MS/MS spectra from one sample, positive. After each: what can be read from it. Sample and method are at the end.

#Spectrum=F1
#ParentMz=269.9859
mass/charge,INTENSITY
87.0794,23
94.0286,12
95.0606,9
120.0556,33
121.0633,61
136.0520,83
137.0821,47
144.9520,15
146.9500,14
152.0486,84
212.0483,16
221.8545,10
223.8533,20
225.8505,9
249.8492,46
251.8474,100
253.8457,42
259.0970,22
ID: Not annotated. RT = 5.5 min

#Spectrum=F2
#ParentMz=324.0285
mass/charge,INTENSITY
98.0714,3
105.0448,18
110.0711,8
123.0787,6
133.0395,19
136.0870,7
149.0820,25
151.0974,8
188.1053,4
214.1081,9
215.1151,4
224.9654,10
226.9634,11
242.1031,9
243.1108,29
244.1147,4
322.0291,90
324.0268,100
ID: Low-mass fragments fit 110.0711 C5H8N3+, 105.0448 C6H5N2+. RT = 5.5 min

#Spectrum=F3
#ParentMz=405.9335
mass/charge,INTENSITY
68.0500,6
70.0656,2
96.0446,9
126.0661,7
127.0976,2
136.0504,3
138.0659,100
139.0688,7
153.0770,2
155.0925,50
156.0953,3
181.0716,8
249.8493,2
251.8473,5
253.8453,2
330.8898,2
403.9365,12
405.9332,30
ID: Low-mass fragments fit 155.0925 C6H11N4O+, 138.0659 C6H8N3O+, 96.0446 C5H6NO+, 68.0500 C4H6N+. RT = 5.5 min

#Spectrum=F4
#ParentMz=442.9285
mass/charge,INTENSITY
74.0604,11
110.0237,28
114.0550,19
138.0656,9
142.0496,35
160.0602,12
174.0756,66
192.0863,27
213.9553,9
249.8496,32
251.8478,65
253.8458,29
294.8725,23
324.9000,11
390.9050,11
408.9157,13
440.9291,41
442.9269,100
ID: Low-mass fragments fit 142.0496 C6H8NO3+, 138.0656 C6H8N3O+, 114.0550 C5H8NO2+, 110.0237 C5H4NO2+, 74.0604 C3H8NO+. RT = 5.5 min

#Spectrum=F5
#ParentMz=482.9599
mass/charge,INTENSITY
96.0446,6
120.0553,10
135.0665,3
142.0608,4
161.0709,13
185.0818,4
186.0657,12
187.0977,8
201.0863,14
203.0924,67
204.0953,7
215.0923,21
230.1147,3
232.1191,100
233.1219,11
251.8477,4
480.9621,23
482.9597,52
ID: Low-mass fragments fit 120.0553 C6H6N3+, 96.0446 C5H6NO+. RT = 5.6 min

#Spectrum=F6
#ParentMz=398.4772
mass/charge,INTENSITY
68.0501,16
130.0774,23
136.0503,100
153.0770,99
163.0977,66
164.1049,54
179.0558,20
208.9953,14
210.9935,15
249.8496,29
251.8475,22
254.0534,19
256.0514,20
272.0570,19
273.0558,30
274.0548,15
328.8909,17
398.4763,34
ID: Low-mass fragments fit 68.0501 C4H6N+. RT = 5.6 min

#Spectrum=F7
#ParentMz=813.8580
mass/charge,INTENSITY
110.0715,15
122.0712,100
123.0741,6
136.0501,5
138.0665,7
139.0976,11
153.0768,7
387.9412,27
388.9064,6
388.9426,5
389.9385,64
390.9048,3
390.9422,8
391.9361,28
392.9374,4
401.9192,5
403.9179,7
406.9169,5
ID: Low-mass fragments fit 153.0768 C6H9N4O+, 139.0976 C6H11N4+. RT = 5.7 min

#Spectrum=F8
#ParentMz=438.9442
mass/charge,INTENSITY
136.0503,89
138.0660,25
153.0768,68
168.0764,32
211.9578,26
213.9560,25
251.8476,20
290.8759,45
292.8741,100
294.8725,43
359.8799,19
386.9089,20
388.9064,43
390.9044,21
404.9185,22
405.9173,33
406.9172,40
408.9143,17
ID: Reads as inorganic or metal-containing ion. Estimated probability 0.80. RT = 5.7 min

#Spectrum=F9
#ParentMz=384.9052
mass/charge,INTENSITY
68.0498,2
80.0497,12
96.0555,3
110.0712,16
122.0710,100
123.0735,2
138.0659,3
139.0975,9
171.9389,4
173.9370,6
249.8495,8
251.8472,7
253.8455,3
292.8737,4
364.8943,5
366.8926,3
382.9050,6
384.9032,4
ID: Low-mass fragments fit 139.0975 C6H11N4+, 122.0710 C6H8N3+, 80.0497 C5H6N+. RT = 5.8 min

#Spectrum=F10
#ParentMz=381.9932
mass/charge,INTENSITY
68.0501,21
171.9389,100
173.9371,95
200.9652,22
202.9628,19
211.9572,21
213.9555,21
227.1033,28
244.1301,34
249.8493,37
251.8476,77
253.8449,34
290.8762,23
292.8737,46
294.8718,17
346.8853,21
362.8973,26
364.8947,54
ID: Reads as inorganic or metal-containing ion. Estimated probability 0.80. RT = 5.8 min

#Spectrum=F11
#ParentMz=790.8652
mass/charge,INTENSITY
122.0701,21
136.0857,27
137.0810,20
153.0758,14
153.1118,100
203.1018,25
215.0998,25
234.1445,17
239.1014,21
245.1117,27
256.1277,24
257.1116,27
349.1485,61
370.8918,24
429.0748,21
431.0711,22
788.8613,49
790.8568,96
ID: No annotation. RT = 5.8 min

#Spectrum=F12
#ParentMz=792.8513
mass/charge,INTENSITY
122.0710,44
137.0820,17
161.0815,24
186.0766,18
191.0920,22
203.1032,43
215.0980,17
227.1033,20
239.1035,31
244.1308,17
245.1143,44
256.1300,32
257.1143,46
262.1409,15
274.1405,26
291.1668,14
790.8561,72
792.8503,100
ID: Low-mass fragments fit 122.0710 C6H8N3+. RT = 5.9 min

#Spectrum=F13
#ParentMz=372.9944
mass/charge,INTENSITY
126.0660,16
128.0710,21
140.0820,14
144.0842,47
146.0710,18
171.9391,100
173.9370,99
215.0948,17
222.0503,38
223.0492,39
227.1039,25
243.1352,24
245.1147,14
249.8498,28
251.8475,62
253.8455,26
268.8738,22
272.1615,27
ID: Low-mass fragments fit 146.0710 C8H8N3+, 128.0710 C6H10NO2+, 126.0660 C5H8N3O+. RT = 5.9 min

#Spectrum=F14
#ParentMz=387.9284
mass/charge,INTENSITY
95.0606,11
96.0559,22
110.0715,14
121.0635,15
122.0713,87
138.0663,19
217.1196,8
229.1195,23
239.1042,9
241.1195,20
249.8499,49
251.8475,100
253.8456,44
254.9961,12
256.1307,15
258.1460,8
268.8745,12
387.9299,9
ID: Low-mass fragments fit 95.0606 C5H7N2+. RT = 5.9 min

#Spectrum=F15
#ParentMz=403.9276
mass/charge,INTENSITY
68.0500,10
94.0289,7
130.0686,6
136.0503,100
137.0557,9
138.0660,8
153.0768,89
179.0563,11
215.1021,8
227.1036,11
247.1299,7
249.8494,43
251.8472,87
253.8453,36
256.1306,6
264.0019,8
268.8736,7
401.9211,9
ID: Low-mass fragments fit 153.0768 C6H9N4O+, 94.0289 C5H4NO+, 68.0500 C4H6N+. RT = 5.9 min

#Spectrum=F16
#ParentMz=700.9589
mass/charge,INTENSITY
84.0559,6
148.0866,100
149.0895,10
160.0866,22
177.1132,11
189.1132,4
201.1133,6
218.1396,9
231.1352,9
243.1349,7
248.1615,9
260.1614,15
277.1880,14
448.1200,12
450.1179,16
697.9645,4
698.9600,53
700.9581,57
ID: Low-mass fragments fit 160.0866 C9H10N3+, 148.0866 C8H10N3+. RT = 6.0 min

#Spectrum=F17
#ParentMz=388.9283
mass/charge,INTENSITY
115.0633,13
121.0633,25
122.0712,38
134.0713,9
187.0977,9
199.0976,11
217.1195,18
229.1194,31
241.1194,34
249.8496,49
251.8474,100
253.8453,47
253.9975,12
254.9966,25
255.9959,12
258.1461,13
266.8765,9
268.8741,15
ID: No confident match or formula. RT = 6.0 min

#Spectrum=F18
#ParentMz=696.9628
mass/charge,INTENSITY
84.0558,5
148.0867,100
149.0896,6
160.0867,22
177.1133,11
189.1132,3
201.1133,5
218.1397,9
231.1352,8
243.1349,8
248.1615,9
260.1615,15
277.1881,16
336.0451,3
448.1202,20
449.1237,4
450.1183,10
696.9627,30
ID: Likely formula C22H23Br3N10O2 ([M+H]+, ion C22H24Br3N10O2+). Estimated probability 0.76. RT = 6.0 min.
Annotated peaks: 84.0558 C3H6N3+ | 148.0867 C8H10N3+ | 160.0867 C9H10N3+ | 201.1133 C11H13N4+ | 218.1397 C11H16N5+ | 231.1352 C11H15N6+ | 243.1349 C12H15N6+ | 248.1615 C11H18N7+ | 260.1615 C12H18N7+ | 277.1881 C12H21N8+ | 696.9627 C22H24Br3N10O2+ precursor
Ranked candidates for C22H23Br3N10O2 [M+H]+: 40% bromoageliferin, N=c1[nH]cc(C2c3[nH]c(=N)[nH]c3CC(CNC(=O)c3cc(Br)c[nH]3)C2CNC(=O)c2cc(Br)c(Br)[nH]2)[nH]1 | 8% N=c1[nH]cc(C2C(CNC(=O)c3cc(Br)c[nH]3)C(CNC(=O)c3cc(Br)c(Br)[nH]3)C2c2c[nH]c(=N)[nH]2)[nH]1 | 5% N=c1[nH]cc(C2c3[nH]c(=N)[nH]c3CC(CNC(=O)c3cc(Br)c(Br)[nH]3)C2CNC(=O)c2cc(Br)c[nH]2)[nH]1 (in silico) | 47% something else

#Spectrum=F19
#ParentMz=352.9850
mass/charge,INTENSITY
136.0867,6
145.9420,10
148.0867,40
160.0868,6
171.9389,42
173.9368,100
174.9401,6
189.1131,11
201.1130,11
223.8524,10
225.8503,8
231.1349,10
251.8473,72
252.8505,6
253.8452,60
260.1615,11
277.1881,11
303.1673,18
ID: Low-mass fragments fit 148.0867 C8H10N3+, 136.0867 C7H10N3+. RT = 6.1 min

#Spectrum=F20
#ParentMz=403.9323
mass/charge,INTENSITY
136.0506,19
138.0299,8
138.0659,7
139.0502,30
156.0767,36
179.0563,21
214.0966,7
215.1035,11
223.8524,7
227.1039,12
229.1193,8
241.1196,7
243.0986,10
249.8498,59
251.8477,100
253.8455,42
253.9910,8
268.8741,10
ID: Low-mass fragments fit 139.0502 C6H7N2O2+, 138.0659 C6H8N3O+. RT = 6.2 min

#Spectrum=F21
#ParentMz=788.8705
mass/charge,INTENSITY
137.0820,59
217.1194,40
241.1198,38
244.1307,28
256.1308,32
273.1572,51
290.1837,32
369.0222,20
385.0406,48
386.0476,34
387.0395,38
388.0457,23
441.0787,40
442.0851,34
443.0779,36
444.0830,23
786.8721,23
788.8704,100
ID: No confident match or formula. RT = 6.2 min

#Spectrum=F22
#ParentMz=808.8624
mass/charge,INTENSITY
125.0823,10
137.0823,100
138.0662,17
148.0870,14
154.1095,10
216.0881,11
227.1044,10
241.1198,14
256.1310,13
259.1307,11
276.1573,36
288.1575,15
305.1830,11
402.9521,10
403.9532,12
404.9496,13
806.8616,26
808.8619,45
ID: Unassigned. RT = 6.5 min

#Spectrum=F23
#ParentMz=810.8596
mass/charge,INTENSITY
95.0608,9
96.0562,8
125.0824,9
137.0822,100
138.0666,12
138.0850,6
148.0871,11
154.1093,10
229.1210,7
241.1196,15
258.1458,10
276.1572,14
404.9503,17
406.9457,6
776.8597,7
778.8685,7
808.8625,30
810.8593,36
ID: Low-mass fragments fit 95.0608 C5H7N2+. RT = 6.6 min

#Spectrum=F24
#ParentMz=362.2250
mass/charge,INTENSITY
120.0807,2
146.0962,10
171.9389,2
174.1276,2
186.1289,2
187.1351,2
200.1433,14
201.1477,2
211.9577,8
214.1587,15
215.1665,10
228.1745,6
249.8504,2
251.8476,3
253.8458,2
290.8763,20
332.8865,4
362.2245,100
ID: Low-mass fragments fit 174.1276 C12H16N+, 146.0962 C10H12N+, 120.0807 C8H10N+. RT = 6.7 min

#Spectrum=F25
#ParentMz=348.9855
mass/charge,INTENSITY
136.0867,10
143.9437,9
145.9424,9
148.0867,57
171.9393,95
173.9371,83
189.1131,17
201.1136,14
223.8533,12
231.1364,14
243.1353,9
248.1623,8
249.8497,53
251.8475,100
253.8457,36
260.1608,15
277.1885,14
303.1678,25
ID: Low-mass fragments fit 148.0867 C8H10N3+, 136.0867 C7H10N3+. RT = 6.8 min

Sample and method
Organism: Agelas (sponge)
Preparation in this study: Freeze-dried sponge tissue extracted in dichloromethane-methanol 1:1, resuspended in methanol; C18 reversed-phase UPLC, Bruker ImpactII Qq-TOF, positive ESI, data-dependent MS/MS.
Extract: dichloromethane-methanol (1:1)
Method: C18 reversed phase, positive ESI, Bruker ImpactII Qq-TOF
Setting: Solomon Islands
Material: frozen sponge tissue
Data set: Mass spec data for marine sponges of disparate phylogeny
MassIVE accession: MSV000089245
